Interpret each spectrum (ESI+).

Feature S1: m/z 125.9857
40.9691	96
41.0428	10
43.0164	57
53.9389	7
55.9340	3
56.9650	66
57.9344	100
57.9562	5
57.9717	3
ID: Likely inorganic or metal-containing ion. A better scan would help confirm this. Retention 219 s.

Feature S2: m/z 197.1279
41.0377	25	C3H5+
43.0176	3
43.0531	1
57.0696	100	C4H9+
67.0404	1
68.0490	14	C4H6N+
69.0566	3
70.0648	5	C4H8N+
72.0800	10	C4H10N+
84.0800	4
85.0645	5	C5H9O+
86.9464	2
96.0440	32	C5H6NO+
100.0747	4
109.0320	4
110.0604	2
112.0752	2
113.0695	4
123.0538	5
123.0646	1
124.1118	2
135.0932	4
137.0992	2
138.0778	2
153.9959	2
162.0531	3
173.0695	3
179.1519	5
179.8533	2
180.1556	4
183.0213	4
ID: Ion C10H17N2O2+, likely [M+H]+ of C10H16N2O2; structure open. Retention 219 s.

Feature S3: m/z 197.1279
41.0381	100	C3H5+
41.0627	3
42.0336	16	C2H4N+
42.0649	1
43.0163	2
51.9402	11
53.0367	1
55.0538	8	C4H7+
56.9643	2
57.0697	54	C4H9+
67.9431	2
68.0495	5	C4H6N+
68.9348	3
68.9809	9
70.0645	35	C4H8N+
80.0488	1
81.0576	10
82.9792	9
98.0595	11	C5H8NO+ (C5H9NO lost)
98.0701	3
124.0636	5
131.0724	3
149.1062	5	C9H13N2+ (CH4O2 lost)
150.9711	6
153.0623	3
ID: Ion formula probably C10H17N2O2+. Retention 219 s.

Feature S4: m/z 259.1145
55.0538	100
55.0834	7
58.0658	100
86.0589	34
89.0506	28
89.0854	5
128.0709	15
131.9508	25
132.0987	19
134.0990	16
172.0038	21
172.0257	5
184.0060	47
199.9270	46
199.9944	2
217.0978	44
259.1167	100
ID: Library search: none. No confident formula. Low-mass fragments fit 58.0658 C3H8N+, 55.0538 C4H7+. Retention 219 s.

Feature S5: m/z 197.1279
40.9689	6
41.0379	100	C3H5+
41.0634	2
42.0334	10	C2H4N+
42.0455	5
43.0530	12
52.9397	2
54.0331	8	C3H4N+
54.0468	2
55.0179	8	C3H3O+
55.0537	4	C4H7+
55.9805	5
57.0696	65	C4H9+
70.0648	21	C4H8N+
80.0483	6	C5H6N+
81.0572	8
93.0433	2
95.0609	2
121.0771	3
122.1630	2
125.0706	7	C6H9N2O+ (C4H8O lost)
136.0630	3
137.1187	3
150.0765	5
159.8988	7
ID: Ion formula probably C10H17N2O2+. Retention 220 s.

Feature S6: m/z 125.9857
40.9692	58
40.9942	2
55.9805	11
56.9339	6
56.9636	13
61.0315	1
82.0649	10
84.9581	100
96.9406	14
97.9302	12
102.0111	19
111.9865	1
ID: Likely inorganic or metal-containing ion. Retention 220 s.

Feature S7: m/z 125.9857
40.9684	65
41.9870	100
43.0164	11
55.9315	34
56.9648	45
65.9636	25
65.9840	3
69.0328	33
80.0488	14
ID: Likely inorganic or metal-containing ion. Retention 220 s.

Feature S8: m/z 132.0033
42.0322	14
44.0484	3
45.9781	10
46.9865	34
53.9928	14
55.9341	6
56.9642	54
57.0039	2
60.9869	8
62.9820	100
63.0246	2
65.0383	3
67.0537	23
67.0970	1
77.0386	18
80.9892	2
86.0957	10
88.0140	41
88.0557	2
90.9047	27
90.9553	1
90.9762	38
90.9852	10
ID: Likely inorganic or metal-containing ion. Retention 221 s.

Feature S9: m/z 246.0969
41.0383	31	C3H5+
42.0341	15	C2H4N+
43.0172	100	C2H3O+
43.0547	27	C3H7+
44.0490	30	C2H6N+
44.0630	5
44.0702	2
53.0363	8
55.0193	5
57.0693	10	C4H9+
59.0730	5
60.0438	9	C2H6NO+
67.0539	15	C5H7+
69.0327	3
69.0699	70	C5H9+
71.0115	34
84.0796	11	C5H10N+
85.0285	44	C4H5O2+
85.0640	1
85.0785	1
87.0074	10	C3H3O3+
108.0805	24	C7H10N+
108.1325	1
127.0450	11
162.9252	6
231.0790	13
231.1517	1
ID: Ion formula probably C10H16NO6+. Retention 221 s.

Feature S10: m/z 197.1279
41.0379	100	C3H5+
41.0697	2
42.0337	10	C2H4N+
43.0539	89	C3H7+
44.0058	2
55.0534	21	C4H7+
57.0694	64	C4H9+
68.0485	9	C4H6N+
69.0696	17	C5H9+
69.0863	3
71.0482	3
74.9370	2
81.0562	28
82.0651	33	C5H8N+
82.0938	1
92.0468	4
96.0442	17	C5H6NO+
97.9670	5
122.9862	7
123.0537	33
123.1141	1
151.1200	4
173.0183	3
ID: Ion C10H17N2O2+, likely [M+H]+ of C10H16N2O2; structure open. Retention 222 s.

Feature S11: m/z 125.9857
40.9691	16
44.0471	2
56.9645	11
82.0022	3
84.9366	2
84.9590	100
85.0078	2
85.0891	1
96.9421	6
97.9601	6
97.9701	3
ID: Likely inorganic or metal-containing ion. Retention 223 s.

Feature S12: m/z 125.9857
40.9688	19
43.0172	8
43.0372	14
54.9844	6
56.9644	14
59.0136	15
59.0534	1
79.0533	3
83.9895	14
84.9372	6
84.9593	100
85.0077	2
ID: Likely inorganic or metal-containing ion. Retention 223 s.

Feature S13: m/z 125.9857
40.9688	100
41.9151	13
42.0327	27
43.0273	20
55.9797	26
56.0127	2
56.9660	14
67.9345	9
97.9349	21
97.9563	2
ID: Likely inorganic or metal-containing ion. Retention 223 s.

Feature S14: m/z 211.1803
41.0376	32	C3H5+
42.0336	52	C2H4N+
43.0166	24
44.0489	30	C2H6N+
54.0326	18
55.0542	39	C4H7+
55.0818	2
56.0496	17	C3H6N+
56.0825	3
56.9648	32
57.0690	2
58.0637	15
73.0645	11	C4H9O+
81.0430	5
82.0635	10
87.9549	4
96.0678	24
96.0796	18	C6H10N+
108.0680	10	C6H8N2+•
109.0764	100	C6H9N2+
109.1303	3
110.0583	18
123.0911	8	C7H11N2+ (C5H12O lost)
123.9474	20
125.1055	11
135.0903	8
136.1162	4
137.1060	18	C8H13N2+ (C4H10O lost)
151.1225	64	C9H15N2+ (C3H8O lost)
151.1697	1
152.1306	20
ID: Ion C12H23N2O+, likely [M+H]+ of C12H22N2O; structure open. Retention 224 s.

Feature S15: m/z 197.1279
41.0381	13	C3H5+
42.0322	10
42.0698	2
43.0535	57	C3H7+
55.0539	15	C4H7+
57.0696	100	C4H9+
58.0821	4
66.0453	4
68.0498	31	C4H6N+
68.0715	3
68.0896	1
70.0642	1
82.0640	11	C5H8N+
96.0440	8	C5H6NO+
96.9533	1
110.0605	15	C6H8NO+ (C4H9NO lost)
112.0748	9	C6H10NO+ (C4H7NO lost)
112.0985	1
113.0709	10	C5H9N2O+ (C5H8O lost)
123.0914	7	C7H11N2+ (C3H6O2 lost)
131.0680	1
154.0728	7
163.0490	4
179.0334	6
179.1553	14
189.0318	3
ID: Ion C10H17N2O2+, likely [M+H]+ of C10H16N2O2; structure open. Retention 224 s.

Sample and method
Source: Aspergillus section Flavi
Acquired on: Agilent Quadrupole Time-of-Flight LC/MS
Extract: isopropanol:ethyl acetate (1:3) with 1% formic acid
Medium: Czapek yeast agar (CYA)
Material: agar culture plugs
Time: 7 days
Data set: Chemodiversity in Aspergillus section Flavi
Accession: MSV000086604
